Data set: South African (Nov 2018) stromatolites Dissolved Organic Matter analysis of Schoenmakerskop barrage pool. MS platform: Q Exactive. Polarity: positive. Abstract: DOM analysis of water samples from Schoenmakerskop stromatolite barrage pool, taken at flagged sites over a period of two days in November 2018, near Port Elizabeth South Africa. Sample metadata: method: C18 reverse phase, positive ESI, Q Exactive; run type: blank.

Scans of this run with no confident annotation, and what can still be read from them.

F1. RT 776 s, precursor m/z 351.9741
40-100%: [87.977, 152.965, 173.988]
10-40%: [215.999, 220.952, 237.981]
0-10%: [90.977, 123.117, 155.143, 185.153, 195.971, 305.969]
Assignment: Likely inorganic or metal-containing ion. (p = 0.80)

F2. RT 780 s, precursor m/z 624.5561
40-100%: [310.274 [C19H36NO2+]]
10-40%: [110.060 [C6H8NO+], 146.081 [C6H12NO3+], 278.247 [C18H32NO+], 292.263 [C19H34NO+], 296.258 [C18H34NO2+], 328.284 [C19H38NO3+], 574.518 [C37H68NO3+ (loss of CH6O2)], 588.540, 606.546 [C38H72NO4+ (loss of H2O)]]
0-10%: [81.070 [C6H9+], 84.044 [C4H6NO+], 93.070 [C7H9+], 97.101, 98.060 [C5H8NO+], 107.085, 109.101 [C8H13+], 112.075 [C6H10NO+], 114.055 [C5H8NO2+], 116.070 [C5H10NO2+], 121.101, 124.075 [C7H10NO+], 127.075, 128.070, 135.080 [C9H11O+], 149.097, 151.984, 219.209, 233.953, 243.211 [C18H27+], 250.254, 261.221 [C18H29O+], 276.940, 279.228, 592.528, 624.561 [precursor]]
Assignment: A weak lead: Cer 38:2;O4, C38H73NO5, [M+H]+. (p = 0.56)

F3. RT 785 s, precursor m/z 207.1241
40-100%: [80.948, 148.087 [C8H10N3+ (loss of C2H5NO)], 165.113 [C8H13N4+ (loss of C2H2O)], 190.097 [C10H12N3O+ (loss of NH3)], 207.124 [precursor]]
10-40%: [81.042, 83.060 [C4H7N2+ (loss of C6H8N2O)], 107.060 [C6H7N2+ (loss of C4H8N2O)], 115.964, 124.087 [C6H10N3+ (loss of C4H5NO)], 149.071 [C8H9N2O+ (loss of C2H6N2)], 166.097 [C8H12N3O+ (loss of C2H3N)]]
0-10%: [84.044, 90.977, 109.076, 123.092 [C7H11N2+ (loss of C3H4N2O)], 125.071 [C6H9N2O+ (loss of C4H6N2)], 125.082, 125.107, 133.974, 136.087, 147.092, 148.112, 149.107 [C9H13N2+ (loss of CH2N2O)], 162.102 [C9H12N3+ (loss of CH3NO)], 164.117, 165.139, 166.059, 166.133, 167.082, 179.130, 184.001, 189.114 [C10H13N4+ (loss of H2O)], 190.133]
Assignment: Composition C10H15N4O+; not identified further. (p = 1.00)

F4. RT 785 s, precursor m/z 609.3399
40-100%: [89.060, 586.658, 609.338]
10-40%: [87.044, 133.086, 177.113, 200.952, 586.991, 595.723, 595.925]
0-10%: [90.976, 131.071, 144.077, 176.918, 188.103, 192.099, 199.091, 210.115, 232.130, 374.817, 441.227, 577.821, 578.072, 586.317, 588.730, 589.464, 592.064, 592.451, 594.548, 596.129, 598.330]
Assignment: Composition C34H50NaO8+; not identified further. This ion alone may not settle the call.

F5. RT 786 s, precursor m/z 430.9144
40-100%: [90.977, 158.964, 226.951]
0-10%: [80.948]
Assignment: Probably not a sample metabolite as such: salt cluster ion, C6H6O12Na7+. (p = 0.84)

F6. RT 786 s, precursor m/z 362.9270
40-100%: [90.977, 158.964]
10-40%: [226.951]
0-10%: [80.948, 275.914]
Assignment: Probably not a sample metabolite as such: salt cluster ion, C5H5O10Na6+. (p = 0.94)

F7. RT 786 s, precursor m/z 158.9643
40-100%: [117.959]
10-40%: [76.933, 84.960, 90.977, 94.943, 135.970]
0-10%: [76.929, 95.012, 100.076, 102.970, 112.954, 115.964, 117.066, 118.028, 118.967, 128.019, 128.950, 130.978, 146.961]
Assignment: Likely inorganic or metal-containing ion. (p = 0.80)

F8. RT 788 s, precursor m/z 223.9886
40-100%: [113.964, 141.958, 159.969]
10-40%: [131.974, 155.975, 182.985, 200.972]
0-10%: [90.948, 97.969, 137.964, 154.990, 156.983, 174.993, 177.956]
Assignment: Likely inorganic or metal-containing ion. (p = 0.80)

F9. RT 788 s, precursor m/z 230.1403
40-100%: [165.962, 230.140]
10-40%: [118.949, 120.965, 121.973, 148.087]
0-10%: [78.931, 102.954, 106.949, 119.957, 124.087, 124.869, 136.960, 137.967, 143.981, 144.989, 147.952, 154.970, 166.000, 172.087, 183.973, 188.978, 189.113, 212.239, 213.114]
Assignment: Ion formula probably C12H16N5+. This spectrum alone may not be enough to confirm it.
